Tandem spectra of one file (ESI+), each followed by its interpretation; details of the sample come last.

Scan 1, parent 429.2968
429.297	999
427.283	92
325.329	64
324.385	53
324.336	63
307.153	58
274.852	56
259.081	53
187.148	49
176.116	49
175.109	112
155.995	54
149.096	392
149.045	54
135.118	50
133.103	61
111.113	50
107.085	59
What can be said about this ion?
Tentative composition C27H41O4+. A better scan would help confirm this. RT 7.0 min.

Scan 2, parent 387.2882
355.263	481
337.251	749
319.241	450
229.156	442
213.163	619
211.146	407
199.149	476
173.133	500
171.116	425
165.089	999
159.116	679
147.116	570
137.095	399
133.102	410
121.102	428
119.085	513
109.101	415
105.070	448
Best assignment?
Ion formula C25H39O3+; adduct and structure open. Likely class: Steroids and steroid derivatives. RT 7.0 min.
Peaks:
  105.070 C8H9+
  109.101 C8H13+
  119.085 C9H11+
  121.102 C9H13+
  133.102 C10H13+
  137.095 C9H13O+
  147.116 C11H15+
  159.116 C12H15+
  171.116 C13H15+
  173.133 C13H17+
  199.149 C15H19+
  211.146 C16H19+
  213.163 C16H21+
  319.241 C24H31+ (loss of CH8O3)
  337.251 C24H33O+ (loss of CH6O2)
  355.263 C24H35O2+ (loss of CH4O)
Possible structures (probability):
  Cholic Acid, Methyl Ester, COC(=O)CCC(C)C1CCC2C3C(O)CC4CC(O)CCC4(C)C3CC(O)C12C as [M+H-2H2O]+ 0.06
  7b-Hydroxy-3-oxo-5b-cholan-24-oate, COC(=O)CCC(C)C1CCC2C3C(O)CC4CC(=O)CCC4(C)C3CCC12C as [M+H-H2O]+ 0.05
  COC(=O)CCC(C)C1CCC2C3CCC4CC(=O)CCC4(C)C3CC(O)C12C as [M+H-H2O]+ 0.04
  something else 0.85

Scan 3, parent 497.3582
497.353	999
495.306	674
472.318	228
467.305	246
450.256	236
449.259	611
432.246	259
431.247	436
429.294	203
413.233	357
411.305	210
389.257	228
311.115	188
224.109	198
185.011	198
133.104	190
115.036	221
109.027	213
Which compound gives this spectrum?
Precursor loses C5H8 to 429.294. Formula: undetermined. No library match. RT 7.1 min.

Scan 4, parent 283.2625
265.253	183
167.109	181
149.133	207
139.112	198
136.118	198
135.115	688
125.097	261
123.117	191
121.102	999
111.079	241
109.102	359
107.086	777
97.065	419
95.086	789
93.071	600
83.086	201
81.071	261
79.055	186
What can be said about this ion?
Likely formula C18H34O2 ([M+H]+, ion C18H35O2+). RT 7.2 min.
Peaks:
  79.055 C6H7+
  83.086 C6H11+
  93.071 C7H9+
  95.086 C7H11+
  97.065 C6H9O+
  107.086 C8H11+
  109.102 C8H13+
  111.079 C7H11O+
  121.102 C9H13+
  123.117 C9H15+
  125.097 C8H13O+
  139.112 C9H15O+
  149.133 C11H17+
  265.253 C18H33O+ (loss of H2O)

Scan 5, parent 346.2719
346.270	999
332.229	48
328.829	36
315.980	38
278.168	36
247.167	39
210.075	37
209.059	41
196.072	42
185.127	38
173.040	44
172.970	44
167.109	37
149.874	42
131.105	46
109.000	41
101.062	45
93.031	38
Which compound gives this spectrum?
Tentative composition C20H37NNaO2+. A better scan would help confirm this. RT 7.2 min.

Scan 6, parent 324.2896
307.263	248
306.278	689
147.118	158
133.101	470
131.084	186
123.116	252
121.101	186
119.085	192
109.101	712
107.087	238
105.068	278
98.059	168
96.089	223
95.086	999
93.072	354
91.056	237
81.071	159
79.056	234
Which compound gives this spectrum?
Likely formula C20H37NO2 ([M+H]+, ion C20H38NO2+). RT 7.2 min.
Peaks:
  81.071 C6H9+
  95.086 C7H11+
  107.087 C8H11+
  109.101 C8H13+
  119.085 C9H11+
  121.101 C9H13+
  123.116 C9H15+
  133.101 C10H13+
  306.278 C20H36NO+ (loss of H2O)
  307.263 C20H35O2+ (loss of NH3)

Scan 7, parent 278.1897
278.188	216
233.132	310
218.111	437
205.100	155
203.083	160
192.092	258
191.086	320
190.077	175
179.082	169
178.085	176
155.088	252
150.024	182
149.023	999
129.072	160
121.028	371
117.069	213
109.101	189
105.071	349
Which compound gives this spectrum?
Ion formula C20H24N+; adduct and structure open. Some main peaks are unassigned, so the spectrum may be mixed. RT 7.3 min.

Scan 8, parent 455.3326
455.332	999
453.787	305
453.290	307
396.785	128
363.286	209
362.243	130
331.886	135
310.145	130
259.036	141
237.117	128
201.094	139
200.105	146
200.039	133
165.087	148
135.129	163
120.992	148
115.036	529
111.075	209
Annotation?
Tentative composition C24H48NaO6+. A better scan would help confirm this. Some main peaks are unassigned, so the spectrum may be mixed. RT 7.3 min.

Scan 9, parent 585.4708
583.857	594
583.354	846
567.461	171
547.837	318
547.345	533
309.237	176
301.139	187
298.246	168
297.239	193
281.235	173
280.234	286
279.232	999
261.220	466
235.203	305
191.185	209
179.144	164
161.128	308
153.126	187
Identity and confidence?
Tentative composition C34H65O7+. A better scan would help confirm this. Some main peaks are unassigned, so the spectrum may be mixed. RT 7.4 min.

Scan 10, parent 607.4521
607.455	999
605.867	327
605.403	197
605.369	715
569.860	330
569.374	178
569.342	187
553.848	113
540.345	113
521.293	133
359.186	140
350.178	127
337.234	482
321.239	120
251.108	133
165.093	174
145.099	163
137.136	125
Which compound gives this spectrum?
Tentative composition C34H64NaO7+. A better scan would help confirm this. Some main peaks are unassigned, so the spectrum may be mixed. RT 7.4 min.

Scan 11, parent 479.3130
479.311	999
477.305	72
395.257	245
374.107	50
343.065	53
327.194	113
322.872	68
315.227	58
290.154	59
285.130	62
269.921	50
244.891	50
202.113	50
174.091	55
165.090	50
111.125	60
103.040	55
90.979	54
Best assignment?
Tentative composition C29H44NaO4+. A better scan would help confirm this. RT 7.6 min.

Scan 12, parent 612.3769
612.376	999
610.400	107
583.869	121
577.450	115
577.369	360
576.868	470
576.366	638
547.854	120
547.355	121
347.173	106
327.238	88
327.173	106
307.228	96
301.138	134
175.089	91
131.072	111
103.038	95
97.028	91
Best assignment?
Fragments with one fitting formula: 103.038 C4H7O3+. Formula: undetermined. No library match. RT 7.6 min.

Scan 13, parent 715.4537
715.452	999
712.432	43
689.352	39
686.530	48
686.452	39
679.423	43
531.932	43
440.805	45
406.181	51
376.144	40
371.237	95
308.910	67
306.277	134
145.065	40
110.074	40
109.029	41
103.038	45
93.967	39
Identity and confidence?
Fragments with one fitting formula: 109.029 C6H5O2+, 103.038 C4H7O3+. Formula: undetermined. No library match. RT 7.6 min.

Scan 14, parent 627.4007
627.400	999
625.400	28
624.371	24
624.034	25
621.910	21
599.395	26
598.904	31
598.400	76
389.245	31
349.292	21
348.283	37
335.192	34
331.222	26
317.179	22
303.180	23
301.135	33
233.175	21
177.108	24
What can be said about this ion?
Formula: undetermined. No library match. RT 7.7 min.

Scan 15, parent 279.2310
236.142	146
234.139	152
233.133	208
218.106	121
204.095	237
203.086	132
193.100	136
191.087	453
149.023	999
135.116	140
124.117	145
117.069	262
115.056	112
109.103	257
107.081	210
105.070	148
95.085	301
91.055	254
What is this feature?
Ion formula C18H31O2+; adduct and structure open. A better scan would help confirm this. Some main peaks are unassigned, so the spectrum may be mixed. RT 7.7 min.

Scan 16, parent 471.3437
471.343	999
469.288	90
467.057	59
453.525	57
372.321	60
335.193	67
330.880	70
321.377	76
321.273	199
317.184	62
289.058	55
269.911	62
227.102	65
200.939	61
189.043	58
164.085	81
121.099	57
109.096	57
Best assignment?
Tentative composition C30H47O4+. A better scan would help confirm this. RT 7.8 min.

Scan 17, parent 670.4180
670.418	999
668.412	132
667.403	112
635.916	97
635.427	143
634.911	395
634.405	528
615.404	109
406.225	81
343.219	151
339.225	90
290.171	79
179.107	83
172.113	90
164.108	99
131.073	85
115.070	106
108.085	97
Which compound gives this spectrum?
Fragments with one fitting formula: 164.108 C10H14NO+. Formula: undetermined. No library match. RT 8.0 min.

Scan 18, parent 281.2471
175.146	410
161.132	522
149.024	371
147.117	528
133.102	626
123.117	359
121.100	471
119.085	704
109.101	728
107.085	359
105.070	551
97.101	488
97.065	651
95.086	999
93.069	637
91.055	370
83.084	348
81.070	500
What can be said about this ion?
Ion formula C18H33O2+; adduct and structure open. A better scan would help confirm this. RT 8.1 min.
Peaks:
  81.070 C6H9+
  83.084 C6H11+
  91.055 C7H7+
  93.069 C7H9+
  95.086 C7H11+
  97.065 C6H9O+
  97.101 C7H13+
  105.070 C8H9+
  107.085 C8H11+
  109.101 C8H13+
  119.085 C9H11+
  121.100 C9H13+
  123.117 C9H15+
  133.102 C10H13+
  147.117 C11H15+

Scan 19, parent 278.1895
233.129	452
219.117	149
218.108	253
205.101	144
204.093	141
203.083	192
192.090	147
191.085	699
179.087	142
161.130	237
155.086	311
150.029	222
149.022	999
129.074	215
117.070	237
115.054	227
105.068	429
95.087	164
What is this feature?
Ion formula C20H24N+; adduct and structure open. Some main peaks are unassigned, so the spectrum may be mixed. RT 8.2 min.

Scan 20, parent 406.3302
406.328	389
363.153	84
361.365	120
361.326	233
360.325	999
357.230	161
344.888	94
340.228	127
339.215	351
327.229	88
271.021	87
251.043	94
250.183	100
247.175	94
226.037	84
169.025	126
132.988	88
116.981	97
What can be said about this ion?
Ion formula C25H44NO3+; adduct and structure open. A better scan would help confirm this. RT 8.5 min.

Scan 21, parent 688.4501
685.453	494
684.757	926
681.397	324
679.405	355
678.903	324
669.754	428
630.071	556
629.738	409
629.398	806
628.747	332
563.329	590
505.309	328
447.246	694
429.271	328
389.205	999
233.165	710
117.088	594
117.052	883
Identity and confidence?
Formula: undetermined. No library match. RT 8.6 min.

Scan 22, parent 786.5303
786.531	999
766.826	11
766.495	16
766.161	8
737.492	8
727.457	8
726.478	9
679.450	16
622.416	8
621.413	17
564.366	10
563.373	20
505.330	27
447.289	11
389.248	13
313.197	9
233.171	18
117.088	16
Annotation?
Precursor loses C3H9N to 727.457. Formula: undetermined. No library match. RT 9.4 min.

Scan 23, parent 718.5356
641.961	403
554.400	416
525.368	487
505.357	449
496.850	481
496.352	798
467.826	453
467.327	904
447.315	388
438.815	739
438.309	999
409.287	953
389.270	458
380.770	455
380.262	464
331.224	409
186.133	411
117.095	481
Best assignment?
Tentative composition C39H77NO8P+. A better scan would help confirm this. RT 11.5 min.

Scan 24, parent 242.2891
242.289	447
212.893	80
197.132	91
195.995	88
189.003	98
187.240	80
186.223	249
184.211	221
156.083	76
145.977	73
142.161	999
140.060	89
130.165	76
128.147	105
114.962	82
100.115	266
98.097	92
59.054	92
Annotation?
Formula: undetermined. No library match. RT 12.7 min.

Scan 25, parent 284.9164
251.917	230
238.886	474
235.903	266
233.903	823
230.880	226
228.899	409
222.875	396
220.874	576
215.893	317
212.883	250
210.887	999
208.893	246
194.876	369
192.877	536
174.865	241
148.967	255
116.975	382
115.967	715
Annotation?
Reads as inorganic or metal-containing ion. A better scan would help confirm this. RT 13.3 min.

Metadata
Organism or sample type: Mus musculus
Instrument: maXis
Study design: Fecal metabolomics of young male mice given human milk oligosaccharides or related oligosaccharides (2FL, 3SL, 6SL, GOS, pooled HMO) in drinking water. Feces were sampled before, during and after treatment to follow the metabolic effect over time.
This injection: material: feces; time: day after treatment: d8; treatment stage: Post-treatment; treatment: drinking water only (control); method: C18 reverse phase, positive ESI LC-MS/MS
Accession: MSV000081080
